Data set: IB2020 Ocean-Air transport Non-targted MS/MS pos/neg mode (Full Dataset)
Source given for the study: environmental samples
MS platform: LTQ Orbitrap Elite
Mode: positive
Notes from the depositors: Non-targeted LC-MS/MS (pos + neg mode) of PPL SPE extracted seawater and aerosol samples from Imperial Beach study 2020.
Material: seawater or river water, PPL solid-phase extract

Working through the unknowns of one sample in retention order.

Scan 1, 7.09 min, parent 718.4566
89.0590 : 11 C4H9O2+
133.0849 : 13 C6H13O3+
243.1575 : 100 C13H23O4+
287.1836 : 18 C15H27O5+
331.2093 : 11 C17H31O6+
Assignment: Ion C33H68NO15+, likely [M+NH4]+ of C33H64O15; structure open. Confidence 0.78.

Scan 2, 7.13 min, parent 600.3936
89.0593 : 6 C4H9O2+
133.0863 : 6
215.1273 : 5 C11H19O4+
229.1421 : 100 C12H21O4+
303.1799 : 4
600.3871 : 29 C28H58NO12+ precursor
Assignment: Ion C28H58NO12+, likely [M+NH4]+ of C28H54O12; structure open. Confidence 0.82.

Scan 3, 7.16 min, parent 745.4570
81.0727 : 11
89.0596 : 27 C4H9O2+
128.0703 : 14
133.0853 : 31 C6H13O3+
135.1183 : 15
151.1250 : 11
187.0961 : 14 C9H15O4+
215.1268 : 26 C11H19O4+
243.0106 : 13
243.1575 : 100 C13H23O4+
287.1389 : 12
293.7665 : 12
617.3720 : 18
695.8298 : 12
Assignment: Best ion formula, uncertain: C35H69O16+. This ion alone may not settle the call. Confidence 0.78.

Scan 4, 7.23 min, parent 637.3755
481.2595 : 21 C20H42NaO11+
482.2640 : 4
637.3727 : 100 C29H58NaO13+ precursor
Assignment: Best ion formula, uncertain: C29H58NaO13+. This ion alone may not settle the call. Confidence 0.79.

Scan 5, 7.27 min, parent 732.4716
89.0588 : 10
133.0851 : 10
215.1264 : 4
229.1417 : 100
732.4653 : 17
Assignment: By mass alone: 133.0851 C6H13O3+, 89.0588 C4H9O2+. No confident formula. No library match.

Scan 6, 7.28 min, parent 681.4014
151.9978 : 1
152.8499 : 1
412.4723 : 1
493.1845 : 1
525.2849 : 21 C22H46NaO12+
526.2879 : 10
681.3986 : 100 C31H62NaO14+ precursor
Assignment: Best ion formula, uncertain: C31H62NaO14+. This ion alone may not settle the call. Confidence 0.67.

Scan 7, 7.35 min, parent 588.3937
199.1316 : 100 C11H19O3+
213.1474 : 10 C12H21O3+
Assignment: Ion C27H58NO12+, likely [M+NH4]+ of C27H54O12; structure open. Confidence 0.78.

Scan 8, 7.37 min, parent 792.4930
89.0589 : 8 C4H9O2+
133.0849 : 9 C6H13O3+
229.1418 : 100 C12H21O4+
Assignment: Ion C36H74NO17+, likely [M+NH4]+ of C36H70O17; structure open. Confidence 0.88.
Structure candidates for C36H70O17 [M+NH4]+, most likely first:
  COC(=O)CCCCCCCC(=O)OCCOCCOCCOCCOCCOCCOCCOCCOCCOCCOCCOCCOCCO (in silico) (0.13)
  O=C(O)CCCCCCCCC(=O)OCCOCCOCCOCCOCCOCCOCCOCCOCCOCCOCCOCCOCCO (in silico) (0.03)
  something else (0.84)

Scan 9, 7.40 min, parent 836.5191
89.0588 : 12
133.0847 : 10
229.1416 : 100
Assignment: By mass alone: 133.0847 C6H13O3+, 89.0588 C4H9O2+. No confident formula. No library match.

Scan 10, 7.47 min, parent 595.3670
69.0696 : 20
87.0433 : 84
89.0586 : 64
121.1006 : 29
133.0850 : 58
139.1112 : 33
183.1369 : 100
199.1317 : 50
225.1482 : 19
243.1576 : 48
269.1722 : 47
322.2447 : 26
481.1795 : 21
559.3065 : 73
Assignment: By mass alone: 139.1112 C9H15O+, 133.0850 C6H13O3+, 121.1006 C9H13+, 89.0586 C4H9O2+, 87.0433 C4H7O2+, 69.0696 C5H9+. Commonly read as 133.0850 (polyethylene glycol unit), 89.0586 (polyethylene glycol unit), though other structures fit. No confident formula. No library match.

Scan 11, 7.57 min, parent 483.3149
89.0591 : 8 C4H9O2+
101.0589 : 5 C5H9O2+
133.0849 : 7 C6H13O3+
157.1215 : 94 C9H17O2+
171.1371 : 100 C10H19O2+
Assignment: Best ion formula, uncertain: C23H47O10+. Likely class: Glycerolipids. Confidence 0.87.

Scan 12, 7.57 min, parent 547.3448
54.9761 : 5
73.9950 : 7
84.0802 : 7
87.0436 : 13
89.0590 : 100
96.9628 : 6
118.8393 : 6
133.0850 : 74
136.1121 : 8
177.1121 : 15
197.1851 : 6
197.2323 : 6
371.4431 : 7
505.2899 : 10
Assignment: By mass alone: 133.0850 C6H13O3+, 89.0590 C4H9O2+, 87.0436 C4H7O2+, 84.0802 C5H10N+. Commonly read as 133.0850 (polyethylene glycol unit), 89.0590 (polyethylene glycol unit), though other structures fit. No confident formula. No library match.

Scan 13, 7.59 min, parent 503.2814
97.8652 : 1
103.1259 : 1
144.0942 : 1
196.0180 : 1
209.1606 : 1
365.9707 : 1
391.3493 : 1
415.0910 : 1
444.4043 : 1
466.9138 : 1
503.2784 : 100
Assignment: Best ion formula, uncertain: C23H44NaO10+. This ion alone may not settle the call.

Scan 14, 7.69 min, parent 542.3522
89.0590 : 5 C4H9O2+
133.0852 : 6 C6H13O3+
225.1838 : 100 C14H25O2+
243.1582 : 19 C13H23O4+
243.1937 : 16 C14H27O3+
Assignment: Ion C25H52NO11+, likely [M+NH4]+ of C25H48O11; structure open. Confidence 0.80.

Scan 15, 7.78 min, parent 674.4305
89.0591 : 13 C4H9O2+
133.0851 : 11 C6H13O3+
225.1839 : 46 C14H25O2+
229.1424 : 4 C12H21O4+
243.1579 : 100 C13H23O4+
243.1907 : 7
Assignment: Ion C31H64NO14+, likely [M+NH4]+ of C31H60O14; structure open. Confidence 0.80.

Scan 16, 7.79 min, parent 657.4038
89.0591 : 13 C4H9O2+
133.0855 : 6 C6H13O3+
139.1118 : 5 C9H15O+
156.1016 : 7
225.1841 : 21 C14H25O2+
243.1575 : 100 C13H23O4+
593.7297 : 4
Assignment: Best ion formula, uncertain: C31H61O14+. This ion alone may not settle the call. Confidence 0.79.

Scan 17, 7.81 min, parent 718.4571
89.0590 : 14 C4H9O2+
133.0851 : 11 C6H13O3+
225.1835 : 35 C14H25O2+
243.1576 : 100 C13H23O4+
243.1897 : 4
Assignment: Ion C33H68NO15+, likely [M+NH4]+ of C33H64O15; structure open. Confidence 0.86.

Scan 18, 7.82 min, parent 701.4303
89.0587 : 12 C4H9O2+
133.0846 : 11 C6H13O3+
225.1839 : 16 C14H25O2+
243.1576 : 100 C13H23O4+
243.1942 : 5 C14H27O3+
Assignment: Best ion formula, uncertain: C33H65O15+. This ion alone may not settle the call. Confidence 0.83.

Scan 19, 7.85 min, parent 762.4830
89.0590 : 15 C4H9O2+
133.0850 : 15 C6H13O3+
225.1836 : 54 C14H25O2+
243.1577 : 100 C13H23O4+
243.1900 : 5
Assignment: Best ion formula, uncertain: C35H72NO16+. Confidence 0.64.

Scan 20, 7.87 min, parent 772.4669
197.1157 : 5 C11H17O3+
201.1107 : 11 C10H17O4+
215.1262 : 100 C11H19O4+
229.1419 : 14 C12H21O4+
259.1521 : 18 C13H23O5+
303.1780 : 11 C15H27O6+
347.2038 : 4 C17H31O7+
Assignment: Best ion formula, uncertain: C36H70NO16+. Confidence 0.54.
Structure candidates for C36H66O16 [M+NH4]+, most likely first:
  O=C(O)CCCCCCCC(=O)OCCOCCOCCOCCOCCOCCOCCOCCOCCOC(=O)CCCCCCCC(=O)O (in silico) (0.15)
  something else (0.85)

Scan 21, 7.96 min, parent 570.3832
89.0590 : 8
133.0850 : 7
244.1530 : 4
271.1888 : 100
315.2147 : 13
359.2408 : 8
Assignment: By mass alone: 133.0850 C6H13O3+, 89.0590 C4H9O2+. No confident formula. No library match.

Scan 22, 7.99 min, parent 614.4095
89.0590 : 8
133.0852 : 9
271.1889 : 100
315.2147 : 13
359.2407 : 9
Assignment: By mass alone: 133.0852 C6H13O3+, 89.0590 C4H9O2+. No confident formula. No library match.

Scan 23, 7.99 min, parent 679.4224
89.0590 : 4 C4H9O2+
133.0849 : 4 C6H13O3+
205.0977 : 36
679.4233 : 100 C32H64NaO13+ precursor
Assignment: Best ion formula, uncertain: C32H64NaO13+. This ion alone may not settle the call. Confidence 0.69.

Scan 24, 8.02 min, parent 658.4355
89.0589 : 11 C4H9O2+
133.0850 : 11 C6H13O3+
271.1888 : 100 C15H27O4+
315.2144 : 16 C17H31O5+
359.2410 : 10 C19H35O6+
Assignment: Best ion formula, uncertain: C31H64NO13+. This spectrum alone may not be enough to confirm it. Confidence 0.64.

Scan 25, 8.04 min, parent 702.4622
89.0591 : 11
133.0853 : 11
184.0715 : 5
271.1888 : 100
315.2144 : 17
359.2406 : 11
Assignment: By mass alone: 133.0853 C6H13O3+, 89.0591 C4H9O2+. No confident formula. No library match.

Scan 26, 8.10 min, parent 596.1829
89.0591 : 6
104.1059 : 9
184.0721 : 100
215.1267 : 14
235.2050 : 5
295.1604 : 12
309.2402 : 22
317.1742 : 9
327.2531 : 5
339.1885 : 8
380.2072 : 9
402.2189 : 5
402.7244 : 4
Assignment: By mass alone: 104.1059 C5H14NO+, 89.0591 C4H9O2+. No confident formula. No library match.

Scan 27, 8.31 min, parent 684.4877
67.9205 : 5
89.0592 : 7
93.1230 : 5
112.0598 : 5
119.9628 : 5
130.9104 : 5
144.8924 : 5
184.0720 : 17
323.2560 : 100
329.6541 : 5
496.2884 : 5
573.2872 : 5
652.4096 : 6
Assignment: By mass alone: 89.0592 C4H9O2+. Formula candidates: C34H70NO12+ 0.12. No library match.

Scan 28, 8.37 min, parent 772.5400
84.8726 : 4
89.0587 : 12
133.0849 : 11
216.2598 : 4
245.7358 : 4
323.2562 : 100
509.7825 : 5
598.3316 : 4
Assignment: By mass alone: 133.0849 C6H13O3+, 89.0587 C4H9O2+. No confident formula. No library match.

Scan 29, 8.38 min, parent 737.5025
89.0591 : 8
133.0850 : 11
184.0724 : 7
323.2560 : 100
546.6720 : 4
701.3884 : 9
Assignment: By mass alone: 133.0850 C6H13O3+, 89.0591 C4H9O2+. No confident formula. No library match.
